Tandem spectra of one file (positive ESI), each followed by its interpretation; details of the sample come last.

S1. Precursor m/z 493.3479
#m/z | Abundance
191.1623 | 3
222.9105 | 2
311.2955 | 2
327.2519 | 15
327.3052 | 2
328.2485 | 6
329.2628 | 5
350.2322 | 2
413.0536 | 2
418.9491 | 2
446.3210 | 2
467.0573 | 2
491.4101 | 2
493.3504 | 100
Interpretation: Ion formula C27H50NaO6+; adduct and structure open. This scan alone may not settle the call. Eluted at 8.7 min.

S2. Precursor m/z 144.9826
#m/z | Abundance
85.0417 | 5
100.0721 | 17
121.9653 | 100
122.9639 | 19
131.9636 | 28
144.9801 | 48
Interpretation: Ion formula probably C5H2N2NaS+. This scan alone may not settle the call. Some main peaks are unassigned, so the spectrum may be mixed. Eluted at 8.8 min.

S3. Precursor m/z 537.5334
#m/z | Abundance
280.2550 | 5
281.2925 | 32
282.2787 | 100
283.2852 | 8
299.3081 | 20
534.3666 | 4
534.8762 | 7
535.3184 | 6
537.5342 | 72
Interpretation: Tentatively N-[2-(hexadecanoylamino)ethyl]hexadecanamide, CCCCCCCCCCCCCCCC(=O)NCCNC(=O)CCCCCCCCCCCCCCC or a related isomer (C34H68N2O2, [M+H]+). Likely class: Fatty Acyls. Eluted at 8.9 min.
Ranked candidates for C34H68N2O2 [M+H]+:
N-[2-(hexadecanoylamino)ethyl]hexadecanamide, CCCCCCCCCCCCCCCC(=O)NCCNC(=O)CCCCCCCCCCCCCCC (65%)
something else (35%)
Peaks:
m/z 281.2925 C18H37N2+
m/z 282.2787 C18H36NO+
m/z 299.3081 C18H39N2O+
m/z 537.5342 C34H69N2O2+ precursor

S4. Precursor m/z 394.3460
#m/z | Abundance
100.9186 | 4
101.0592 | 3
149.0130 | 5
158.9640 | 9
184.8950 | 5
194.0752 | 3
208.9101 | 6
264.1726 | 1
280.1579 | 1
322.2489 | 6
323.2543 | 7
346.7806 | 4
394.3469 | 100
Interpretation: Ion formula probably C28H44N+. This scan alone may not settle the call. Eluted at 9.0 min.

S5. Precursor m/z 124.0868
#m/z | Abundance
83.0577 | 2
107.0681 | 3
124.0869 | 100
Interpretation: Ion formula C6H10N3+; adduct and structure open. This scan alone may not settle the call. Eluted at 9.1 min.

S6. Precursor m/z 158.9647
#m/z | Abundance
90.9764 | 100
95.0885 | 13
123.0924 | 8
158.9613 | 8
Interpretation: Likely salt cluster ion: C2H2O4Na3+. This scan alone may not settle the call. Eluted at 9.2 min.

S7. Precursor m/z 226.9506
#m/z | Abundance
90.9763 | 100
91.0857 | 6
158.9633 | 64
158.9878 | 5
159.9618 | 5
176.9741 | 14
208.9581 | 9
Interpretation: Likely salt cluster ion: C3HO4F3Na3+. This scan alone may not settle the call. Eluted at 9.2 min.

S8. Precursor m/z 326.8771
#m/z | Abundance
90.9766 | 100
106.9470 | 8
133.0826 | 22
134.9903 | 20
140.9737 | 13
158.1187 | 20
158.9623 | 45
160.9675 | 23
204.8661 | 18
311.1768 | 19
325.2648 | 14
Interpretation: Likely inorganic or metal-containing ion. This scan alone may not settle the call. Eluted at 9.2 min.

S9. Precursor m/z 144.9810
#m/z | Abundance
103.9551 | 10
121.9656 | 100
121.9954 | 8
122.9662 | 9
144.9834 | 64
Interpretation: Ion formula probably C2H7ClO3P+. This scan alone may not settle the call. Some main peaks are unassigned, so the spectrum may be mixed. Eluted at 9.4 min.

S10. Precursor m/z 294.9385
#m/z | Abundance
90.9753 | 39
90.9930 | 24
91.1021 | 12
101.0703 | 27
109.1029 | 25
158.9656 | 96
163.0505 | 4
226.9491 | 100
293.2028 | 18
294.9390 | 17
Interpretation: Likely salt cluster ion: C4O4F6Na3+. Eluted at 9.4 min.

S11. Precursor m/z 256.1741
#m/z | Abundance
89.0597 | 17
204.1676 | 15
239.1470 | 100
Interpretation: [M+NH4]+ of C10H22O6, probably pentaethylene glycol, OCCOCCOCCOCCOCCO. This scan alone may not settle the call. Eluted at 9.5 min.
Ranked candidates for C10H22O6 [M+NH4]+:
pentaethylene glycol, OCCOCCOCCOCCOCCO (78%)
something else (22%)
Peaks:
m/z 89.0597 C4H9O2+ (*CCOCCO)
m/z 239.1470 C10H23O6+ loss of NH3

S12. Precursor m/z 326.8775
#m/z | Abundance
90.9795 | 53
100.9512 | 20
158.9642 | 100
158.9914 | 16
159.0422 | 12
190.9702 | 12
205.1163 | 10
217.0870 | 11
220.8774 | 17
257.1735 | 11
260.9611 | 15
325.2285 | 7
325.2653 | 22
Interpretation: Likely salt cluster ion: C2H6O6Cl2Na4K+. This scan alone may not settle the call. Eluted at 9.6 min.

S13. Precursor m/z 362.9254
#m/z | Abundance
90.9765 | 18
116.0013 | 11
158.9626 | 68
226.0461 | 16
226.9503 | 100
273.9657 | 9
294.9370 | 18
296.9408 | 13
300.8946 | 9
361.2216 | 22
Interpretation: Likely inorganic or metal-containing ion. This scan alone may not settle the call. Eluted at 9.7 min.

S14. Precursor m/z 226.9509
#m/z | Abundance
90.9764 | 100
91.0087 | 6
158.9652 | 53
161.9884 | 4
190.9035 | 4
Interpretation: Likely inorganic or metal-containing ion. Eluted at 9.7 min.

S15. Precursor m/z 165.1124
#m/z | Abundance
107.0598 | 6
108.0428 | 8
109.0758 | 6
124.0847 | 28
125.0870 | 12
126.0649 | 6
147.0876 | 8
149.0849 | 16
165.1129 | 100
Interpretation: Ion formula probably C8H13N4+. This scan alone may not settle the call. Eluted at 9.9 min.

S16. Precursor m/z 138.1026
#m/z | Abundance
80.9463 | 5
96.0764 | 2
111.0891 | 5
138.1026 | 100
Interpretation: C7H12N3+; most likely C7H11N3 as [M+H]+. No structure assigned. Eluted at 9.9 min.

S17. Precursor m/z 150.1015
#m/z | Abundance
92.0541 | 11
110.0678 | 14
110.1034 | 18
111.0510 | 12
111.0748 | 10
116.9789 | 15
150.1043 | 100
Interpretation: Ion formula probably C8H12N3+. This scan alone may not settle the call. Eluted at 10.0 min.

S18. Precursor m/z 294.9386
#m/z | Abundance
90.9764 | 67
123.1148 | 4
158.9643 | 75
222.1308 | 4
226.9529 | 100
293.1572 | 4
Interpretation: Likely salt cluster ion: C4O4F6Na3+. Eluted at 10.0 min.

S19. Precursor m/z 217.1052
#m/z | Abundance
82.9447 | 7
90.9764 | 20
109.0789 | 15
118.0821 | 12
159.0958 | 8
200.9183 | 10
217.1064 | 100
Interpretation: Likely inorganic or metal-containing ion. This scan alone may not settle the call. Eluted at 10.0 min.

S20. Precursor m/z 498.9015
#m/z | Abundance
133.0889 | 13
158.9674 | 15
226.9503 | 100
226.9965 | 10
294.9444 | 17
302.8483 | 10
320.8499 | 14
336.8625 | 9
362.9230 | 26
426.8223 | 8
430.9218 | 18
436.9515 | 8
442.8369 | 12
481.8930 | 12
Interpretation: Likely inorganic or metal-containing ion. This scan alone may not settle the call. Eluted at 10.0 min.

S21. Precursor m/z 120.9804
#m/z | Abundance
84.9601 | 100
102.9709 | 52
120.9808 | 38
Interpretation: Precursor loses H2O to 102.9709, 2 H2O to 84.9601. Eluted at 10.0 min.

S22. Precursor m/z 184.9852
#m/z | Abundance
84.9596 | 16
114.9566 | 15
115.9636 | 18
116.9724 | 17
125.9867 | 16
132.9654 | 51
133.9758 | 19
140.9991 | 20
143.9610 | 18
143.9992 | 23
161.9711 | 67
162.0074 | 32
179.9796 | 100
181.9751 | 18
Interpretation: Likely inorganic or metal-containing ion. Eluted at 10.0 min.

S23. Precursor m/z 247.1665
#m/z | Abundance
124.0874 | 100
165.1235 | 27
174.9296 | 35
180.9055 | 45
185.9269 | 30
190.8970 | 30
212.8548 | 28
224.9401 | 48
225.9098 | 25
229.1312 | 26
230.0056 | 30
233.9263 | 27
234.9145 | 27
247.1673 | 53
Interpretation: Ion formula probably C16H23O2+. This scan alone may not settle the call. Some main peaks are unassigned, so the spectrum may be mixed. Eluted at 10.0 min.

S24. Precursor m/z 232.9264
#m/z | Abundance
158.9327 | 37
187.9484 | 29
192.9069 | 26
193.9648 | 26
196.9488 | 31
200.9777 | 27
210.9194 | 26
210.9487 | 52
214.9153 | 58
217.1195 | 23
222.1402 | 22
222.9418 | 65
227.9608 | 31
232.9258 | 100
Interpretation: Ion formula probably C4H3NaO6PS+. Another ion of the same compound would help confirm this. Some main peaks are unassigned, so the spectrum may be mixed. Eluted at 10.0 min.

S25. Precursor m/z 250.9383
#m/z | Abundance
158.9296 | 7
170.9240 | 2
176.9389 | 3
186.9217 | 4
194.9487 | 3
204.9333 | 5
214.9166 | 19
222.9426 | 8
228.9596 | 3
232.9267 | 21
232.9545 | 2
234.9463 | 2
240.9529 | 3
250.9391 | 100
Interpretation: Likely inorganic or metal-containing ion. Eluted at 10.0 min.

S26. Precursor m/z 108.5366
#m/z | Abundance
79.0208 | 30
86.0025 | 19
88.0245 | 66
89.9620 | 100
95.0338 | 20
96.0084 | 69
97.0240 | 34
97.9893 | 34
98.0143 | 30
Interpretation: Likely inorganic or metal-containing ion. This scan alone may not settle the call. Eluted at 10.0 min.

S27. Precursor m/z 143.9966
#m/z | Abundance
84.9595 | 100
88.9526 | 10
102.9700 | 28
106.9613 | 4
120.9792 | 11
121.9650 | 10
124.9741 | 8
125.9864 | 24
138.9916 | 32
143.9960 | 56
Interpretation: Likely inorganic or metal-containing ion. Eluted at 10.0 min.

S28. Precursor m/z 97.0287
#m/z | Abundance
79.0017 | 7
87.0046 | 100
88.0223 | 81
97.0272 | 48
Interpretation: Ion formula probably C5H5O2+. This scan alone may not settle the call. Eluted at 10.0 min.

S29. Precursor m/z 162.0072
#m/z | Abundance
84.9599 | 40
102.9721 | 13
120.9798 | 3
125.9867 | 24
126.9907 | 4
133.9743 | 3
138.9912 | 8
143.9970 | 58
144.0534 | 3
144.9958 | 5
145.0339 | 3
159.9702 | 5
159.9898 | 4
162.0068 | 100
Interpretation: Likely inorganic or metal-containing ion. Eluted at 10.0 min.

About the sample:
Organism: Homo sapiens
MS platform: maXis
Run details: clinical group: healthy; extract: ethanol-water 1:1; material: facial skin swab; method: C18 reverse phase, ESI positive, maXis
Project: Shiseido skin samples
